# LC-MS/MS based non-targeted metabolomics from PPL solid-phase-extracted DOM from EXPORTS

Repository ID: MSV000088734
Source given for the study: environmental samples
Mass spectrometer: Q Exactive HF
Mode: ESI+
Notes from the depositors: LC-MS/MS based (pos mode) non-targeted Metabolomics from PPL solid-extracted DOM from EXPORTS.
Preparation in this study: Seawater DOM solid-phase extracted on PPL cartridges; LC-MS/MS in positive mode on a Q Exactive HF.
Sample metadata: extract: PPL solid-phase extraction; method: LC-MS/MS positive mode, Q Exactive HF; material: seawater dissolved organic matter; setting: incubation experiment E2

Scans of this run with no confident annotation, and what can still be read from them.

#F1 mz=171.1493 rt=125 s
strong (>30%): 72.0450 [C3H6NO+ (loss of C6H13N)] 89.0715 [C3H9N2O+ (loss of C6H10)] 171.1493 [C9H19N2O+ (precursor)]
medium (5-30%): 55.0550 [C4H7+ (loss of C5H12N2O)] 83.0862 [C6H11+ (loss of C3H8N2O)] 97.0650 [C6H9O+ (loss of C3H10N2)] 111.0444 125.0596 148.9774 153.0545
weak (<5%): 79.0546 83.0495 [C5H7O+ (loss of C4H12N2)] 89.9403 125.9605 128.0626 130.9663 143.0858 156.0931
Identity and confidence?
Likely formula C9H18N2O ([M+H]+, ion C9H19N2O+). Estimated probability 0.87.
Structure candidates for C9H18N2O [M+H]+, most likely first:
  3-Cyclohexyl-1,1-dimethylurea, CN(C)C(=O)NC1CCCCC1 (0.13)
  not listed (0.87)

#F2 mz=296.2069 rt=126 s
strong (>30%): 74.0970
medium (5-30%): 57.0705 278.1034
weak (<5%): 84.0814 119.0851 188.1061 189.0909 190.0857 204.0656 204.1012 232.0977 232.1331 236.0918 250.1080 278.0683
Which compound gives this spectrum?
By mass alone: 74.0970 C4H12N+, 57.0705 C4H9+. Tentative formulas, best first: C13H30NO6+ 0.46. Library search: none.

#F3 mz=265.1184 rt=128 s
strong (>30%): 247.1073 265.1183 [C13H17N2O4+ (precursor)]
medium (5-30%): 105.0700 [C8H9+ (loss of C5H8N2O4)] 119.0859 [C9H11+ (loss of C4H6N2O4)] 147.0801 [C10H11O+ (loss of C3H6N2O3)] 159.0800 [C11H11O+ (loss of C2H6N2O3)] 163.0754 [C10H11O2+ (loss of C3H6N2O2)] 173.0961 [C12H13O+ (loss of CH4N2O3)] 175.0751 [C11H11O2+ (loss of C2H6N2O2)] 177.0911 [C11H13O2+ (loss of C2H4N2O2)] 191.0693 203.1178 [C12H15N2O+ (loss of CH2O3)] 219.0636 219.1158 220.0966 [C12H14NO3+ (loss of CH3NO)] 233.1282 247.1439 248.0911
Best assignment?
Tentative composition C13H17N2O4+. Estimated probability 0.90.

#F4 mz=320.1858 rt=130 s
strong (>30%): 320.1861 [C18H26NO4+ (precursor)]
medium (5-30%): 74.0969 [C4H12N+] 176.1435 [C12H18N+ (loss of C6H8O4)] 201.1126 [C10H17O4+ (loss of C8H9N)]
weak (<5%): 53.0052 86.0607 [C4H8NO+] 144.0803 [C10H10N+ (loss of C8H16O4)] 152.0897 161.0983 172.1121 [C12H14N+ (loss of C6H12O4)] 192.1035 [C11H14NO2+ (loss of C7H12O2)] 220.9359 228.0637 232.0652 256.0980 274.1125 302.1049 303.1373
Which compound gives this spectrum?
Tentative composition C18H26NO4+. A better scan would help confirm this. Estimated probability 0.84.

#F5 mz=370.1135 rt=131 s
strong (>30%): 74.0971 [C4H12N+]
medium (5-30%): 57.0706 [C4H9+] 110.0604 [C6H8NO+] 288.0888 292.0824 [C14H14NO6+ (loss of C2H6O3)] 297.1446 306.0968 324.1085 [C15H18NO7+ (loss of CH2O2)] 334.0908 334.1310 338.0860 352.1031 [C16H18NO8+ (loss of H2O)] 352.1443
weak (<5%): 147.0810 [C10H11O+] 173.0962 [C12H13O+ (loss of C4H7NO8)] 204.0655 [C11H10NO3+ (loss of C5H10O6)] 310.1294 335.1167
What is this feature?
Likely formula C16H19NO9 ([M+H]+, ion C16H20NO9+). Estimated probability 0.72.

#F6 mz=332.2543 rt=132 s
strong (>30%): 74.0970 [C4H12N+] 114.0916 [C6H12NO+] 241.1541
medium (5-30%): 84.0446 [C4H6NO+] 96.0815 [C6H10N+] 109.0649 [C7H9O+] 111.0439 [C6H7O2+] 172.0591 219.7914 224.1286 259.1654 [C12H23N2O4+ (loss of C4H11N)] 297.0947 314.1093
Identity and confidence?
Tentative composition C16H34N3O4+. Estimated probability 0.57.

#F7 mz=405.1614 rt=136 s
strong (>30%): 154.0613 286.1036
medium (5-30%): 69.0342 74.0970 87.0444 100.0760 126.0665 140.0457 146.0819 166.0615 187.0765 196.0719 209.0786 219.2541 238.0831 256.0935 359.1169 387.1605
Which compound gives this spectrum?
By mass alone: 154.0613 C6H8N3O2+, 146.0819 C6H12NO3+, 140.0457 C5H6N3O2+, 126.0665 C5H8N3O+, 100.0760 C5H10NO+, 87.0444 C4H7O2+, 74.0970 C4H12N+. Tentative formulas, best first: C15H25N4O9+ 0.22. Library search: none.

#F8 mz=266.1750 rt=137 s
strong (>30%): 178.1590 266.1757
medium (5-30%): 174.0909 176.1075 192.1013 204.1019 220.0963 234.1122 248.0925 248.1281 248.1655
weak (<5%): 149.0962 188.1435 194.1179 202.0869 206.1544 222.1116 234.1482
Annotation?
Ion formula C15H24NO3+; adduct and structure open.

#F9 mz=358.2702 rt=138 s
strong (>30%): 74.0971 [C4H12N+] 114.0917 [C6H12NO+] 228.1595 [C12H22NO3+ (loss of C6H14N2O)] 245.1864 [C12H25N2O3+ (loss of C6H11NO)] 358.2699 [C18H36N3O4+ (precursor)]
medium (5-30%): 69.0704 [C5H9+] 96.0815 [C6H10N+] 132.1023 [C6H14NO2+] 209.1657 [C12H21N2O+ (loss of C6H15NO3)] 220.7488 227.1758 [C12H23N2O2+ (loss of C6H13NO2)] 277.1076 340.2593 341.2424
weak (<5%): 110.0606 [C6H8NO+] 113.1079 [C6H13N2+] 294.0986 322.2489
Annotation?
Tentatively 6-[6-(6-aminohexanoylamino)hexanoylamino]hexanoic acid, NCCCCCC(=O)NCCCCCC(=O)NCCCCCC(=O)O (C18H35N3O4, [M+H]+). Estimated probability 0.69.
Structure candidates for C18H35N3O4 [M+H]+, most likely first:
  6-[6-(6-aminohexanoylamino)hexanoylamino]hexanoic acid, NCCCCCC(=O)NCCCCCC(=O)NCCCCCC(=O)O (0.69)
  not listed (0.31)

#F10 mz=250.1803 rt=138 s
strong (>30%): 91.0547 [C7H7+ (loss of C8H17NO2)] 158.1177 [C8H16NO2+ (loss of C7H8)] 250.1804 [C15H24NO2+ (precursor)]
medium (5-30%): 58.0659 [C3H8N+ (loss of C12H16O2)] 232.0961
weak (<5%): 204.1026 232.1332
What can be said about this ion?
Likely formula C15H24NO2 ([M]+, ion C15H24NO2+). Estimated probability 0.90.
Structure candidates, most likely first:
  C[N+](C)(CCCCCC(=O)O)Cc1ccccc1 as [M]+ (in silico) (0.21)
  8-(benzylamino)octanoic acid, O=C(O)CCCCCCCNCc1ccccc1 as [M+H]+ (0.03)
  not listed (0.76)

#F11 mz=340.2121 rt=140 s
strong (>30%): 340.2125 [C18H30NO5+ (precursor)]
medium (5-30%): 74.0971 [C4H12N+] 264.1594 [C15H22NO3+ (loss of C3H8O2)] 282.1692
weak (<5%): 74.0606 [C3H8NO+] 82.0654 [C5H8N+] 96.0810 [C6H10N+] 107.0859 [C8H11+] 114.0916 [C6H12NO+] 119.0858 [C9H11+] 164.1069 [C10H14NO+ (loss of C8H16O4)] 182.1196 222.1496 [C13H20NO2+ (loss of C5H10O3)] 248.0933 276.0879 294.0989 322.1304 322.2032 [C18H28NO4+ (loss of H2O)]
Which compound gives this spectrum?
Tentative composition C18H30NO5+. Estimated probability 0.76.

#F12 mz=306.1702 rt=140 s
strong (>30%): 274.1438 [C16H20NO3+ (loss of CH4O)] 306.1693 [C17H24NO4+ (precursor)]
medium (5-30%): 96.0813 [C6H10N+] 228.1383 [C15H18NO+ (loss of C2H6O3)] 256.1330 260.1638 288.1593
weak (<5%): 173.0595 [C11H9O2+ (loss of C6H15NO2)] 190.0863 [C11H12NO2+ (loss of C6H12O2)] 191.0709 [C11H11O3+ (loss of C6H13NO)] 205.0853 210.1271 228.1025 [C14H14NO2+ (loss of C3H10O2)] 260.0914 274.1094 288.0874 288.1247 288.1953
What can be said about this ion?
Likely formula C17H23NO4 ([M+H]+, ion C17H24NO4+). Estimated probability 0.86.

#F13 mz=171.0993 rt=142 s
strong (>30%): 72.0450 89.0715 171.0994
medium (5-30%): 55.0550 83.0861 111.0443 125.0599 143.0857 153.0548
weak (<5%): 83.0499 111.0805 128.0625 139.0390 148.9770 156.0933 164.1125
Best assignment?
By mass alone: 125.0599 C7H9O2+, 111.0443 C6H7O2+. No formula scored well. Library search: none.

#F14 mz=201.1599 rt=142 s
strong (>30%): 100.1125 [C6H14N+ (loss of C4H7NO2)] 114.0916 [C6H12NO+ (loss of C4H9NO)] 142.1228 [C8H16NO+ (loss of C2H5NO)] 159.1493 [C8H19N2O+ (loss of C2H2O)]
medium (5-30%): 72.0450 [C3H6NO+ (loss of C7H15NO)] 201.1595 [C10H21N2O2+ (precursor)]
weak (<5%): 60.0451 71.0497 83.0859 117.1389 131.1181 [C6H15N2O+ (loss of C4H6O)] 145.0648 145.1015 155.0853 173.0963 183.1488
Which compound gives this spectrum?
Tentatively N,n'-diacetyl-1,6-diaminohexane, CC(=O)NCCCCCCNC(C)=O (C10H20N2O2, [M+H]+). Estimated probability 0.58.
Structure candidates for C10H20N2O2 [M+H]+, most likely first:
  N,n'-diacetyl-1,6-diaminohexane, CC(=O)NCCCCCCNC(C)=O (0.58)
  not listed (0.42)

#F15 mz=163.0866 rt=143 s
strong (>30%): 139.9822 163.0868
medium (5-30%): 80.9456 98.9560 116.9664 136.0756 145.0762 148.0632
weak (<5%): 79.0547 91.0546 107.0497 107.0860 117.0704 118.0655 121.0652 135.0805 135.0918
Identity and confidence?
Tentative composition C9H11N2O+. Much of the strong signal is not assigned to this ion.

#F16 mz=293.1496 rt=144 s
strong (>30%): 275.1385 293.1500 [C15H21N2O4+ (precursor)]
medium (5-30%): 119.0857 [C9H11+ (loss of C6H10N2O4)] 131.0859 [C10H11+ (loss of C5H10N2O4)] 133.1015 [C10H13+ (loss of C5H8N2O4)] 145.1013 [C11H13+ (loss of C4H8N2O4)] 147.0802 [C10H11O+ (loss of C5H10N2O3)] 159.0806 [C11H11O+ (loss of C4H10N2O3)] 173.0962 [C12H13O+ (loss of C3H8N2O3)] 187.0753 [C12H11O2+ (loss of C3H10N2O2)] 201.0912 [C13H13O2+ (loss of C2H8N2O2)] 204.1018 [C12H14NO2+ (loss of C3H7NO2)] 229.0858 [C14H13O3+ (loss of CH8N2O)] 231.1143 [C13H15N2O2+ (loss of C2H6O2)] 231.1486 247.1030 261.1226 275.1016
Which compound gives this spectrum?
Tentative composition C15H21N2O4+. Estimated probability 0.79.

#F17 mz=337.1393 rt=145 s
strong (>30%): 319.1279 337.1387 [C16H21N2O6+ (precursor)]
medium (5-30%): 74.0971 [C4H12N+] 143.0861 [C11H11+ (loss of C5H10N2O6)] 145.1012 [C11H13+ (loss of C5H8N2O6)] 147.0809 [C10H11O+ (loss of C6H10N2O5)] 157.1012 [C12H13+ (loss of C4H8N2O6)] 173.0966 [C12H13O+ (loss of C4H8N2O5)] 203.0703 [C12H11O3+ (loss of C4H10N2O3)] 203.1069 [C13H15O2+ (loss of C3H6N2O4)] 217.0868 [C13H13O3+ (loss of C3H8N2O3)] 217.8680 227.1067 [C15H15O2+ (loss of CH6N2O4)] 231.1027 [C14H15O3+ (loss of C2H6N2O3)] 273.1163 291.0900 291.1327 305.1129
Annotation?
Tentative composition C16H21N2O6+. A better scan would help confirm this. Estimated probability 0.81.

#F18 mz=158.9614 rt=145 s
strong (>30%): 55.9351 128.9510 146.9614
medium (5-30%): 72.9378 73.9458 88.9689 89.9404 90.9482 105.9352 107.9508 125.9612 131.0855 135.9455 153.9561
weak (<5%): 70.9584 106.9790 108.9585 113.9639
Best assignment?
Reads as inorganic or metal-containing ion. Estimated probability 0.80.

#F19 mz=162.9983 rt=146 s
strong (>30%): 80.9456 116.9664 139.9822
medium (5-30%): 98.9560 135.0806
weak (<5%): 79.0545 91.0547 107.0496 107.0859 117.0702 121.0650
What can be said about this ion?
Reads as inorganic or metal-containing ion. A better scan would help confirm this. Estimated probability 0.78.

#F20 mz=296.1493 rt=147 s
strong (>30%): 74.0970 [C4H12N+] 250.1068 250.1437 [C14H20NO3+ (loss of CH2O2)] 251.1471 278.1032 296.1511 [C15H22NO5+ (precursor)]
medium (5-30%): 105.0701 [C8H9+ (loss of C7H13NO5)] 149.0962 [C10H13O+ (loss of C5H9NO4)] 160.0752 [C10H10NO+ (loss of C5H12O4)] 161.0966 [C11H13O+ (loss of C4H9NO4)] 165.0909 [C10H13O2+ (loss of C5H9NO3)] 192.1020 [C11H14NO2+ (loss of C4H8O3)] 218.0816 [C12H12NO3+ (loss of C3H10O2)] 218.8109 232.0978 [C13H14NO3+ (loss of C2H8O2)] 232.1337 [C14H18NO2+ (loss of CH2O2 + H2O)] 236.1647 278.1394 [C15H20NO4+ (loss of H2O)]
Best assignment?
Likely formula C15H21NO5 ([M+H]+, ion C15H22NO5+). Estimated probability 0.89.

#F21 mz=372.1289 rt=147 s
strong (>30%): 74.0970
medium (5-30%): 57.0705 [C4H9+] 75.1004 164.1441 [C11H18N+] 201.0909 [C13H13O2+ (loss of C3H9NO7)] 219.2217 220.0942 308.1170 336.1075 354.1174
weak (<5%): 124.0757 161.0974 [C11H13O+] 173.0956 189.0910 [C12H13O2+ (loss of C4H9NO7)] 205.0862 [C12H13O3+ (loss of C4H9NO6)] 319.1165 319.1558
Which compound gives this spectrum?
Ion formula C16H22NO9+; adduct and structure open. A better scan would help confirm this. Estimated probability 0.91.

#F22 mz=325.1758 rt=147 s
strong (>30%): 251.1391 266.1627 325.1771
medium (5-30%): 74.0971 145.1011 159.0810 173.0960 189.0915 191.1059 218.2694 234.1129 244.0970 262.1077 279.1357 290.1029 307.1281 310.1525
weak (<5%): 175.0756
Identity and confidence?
Likely calcium adduct ion: CaC10H29N4O5+. Estimated probability 0.70.

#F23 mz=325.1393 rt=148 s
strong (>30%): 251.1392 [C13H19N2O3+ (loss of C2H2O3)] 262.1080 [C14H16NO4+ (loss of CH5NO2)] 266.1627 307.1272 310.1525 325.1385 [C15H21N2O6+ (precursor)]
medium (5-30%): 74.0970 [C4H12N+] 145.1014 [C11H13+ (loss of C4H8N2O6)] 173.0960 [C12H13O+ (loss of C3H8N2O5)] 175.0757 [C11H11O2+ (loss of C4H10N2O4)] 191.1062 201.0909 [C13H13O2+ (loss of C2H8N2O4)] 215.1074 [C14H15O2+ (loss of CH6N2O4)] 220.0959 234.1123 [C13H16NO3+ (loss of C2H5NO3)] 244.0963 279.1332 290.1026 [C15H16NO5+ (loss of H2O + NH3)]
Which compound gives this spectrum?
Tentative composition C15H21N2O6+. Estimated probability 0.59.

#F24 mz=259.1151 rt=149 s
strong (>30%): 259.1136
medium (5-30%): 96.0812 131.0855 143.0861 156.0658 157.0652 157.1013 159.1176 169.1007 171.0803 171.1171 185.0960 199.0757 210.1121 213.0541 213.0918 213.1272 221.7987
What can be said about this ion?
By mass alone: 171.1171 C13H15+, 159.1176 C12H15+, 157.1013 C12H13+, 143.0861 C11H11+, 131.0855 C10H11+, 96.0812 C6H10N+. No formula scored well. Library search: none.

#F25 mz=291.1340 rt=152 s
strong (>30%): 291.1340 [C15H19N2O4+ (precursor)]
medium (5-30%): 121.0653 [C8H9O+ (loss of C7H10N2O3)] 145.1012 [C11H13+ (loss of C4H6N2O4)] 157.1014 [C12H13+ (loss of C3H6N2O4)] 159.0810 [C11H11O+ (loss of C4H8N2O3)] 187.0870 [C11H11N2O+ (loss of C4H8O3)] 189.0918 [C12H13O2+ (loss of C3H6N2O2)] 199.0755 [C13H11O2+ (loss of C2H8N2O2)] 202.1221 217.0865 [C13H13O3+ (loss of C2H6N2O)] 228.1019 [C14H14NO2+ (loss of CH5NO2)] 230.1183 [C14H16NO2+ (loss of CH3NO2)] 245.0833 245.1244 246.1131 [C14H16NO3+ (loss of CH3NO)] 273.0866 273.1232 274.1059
What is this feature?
Ion formula C15H19N2O4+; adduct and structure open. A better scan would help confirm this. Estimated probability 0.92.
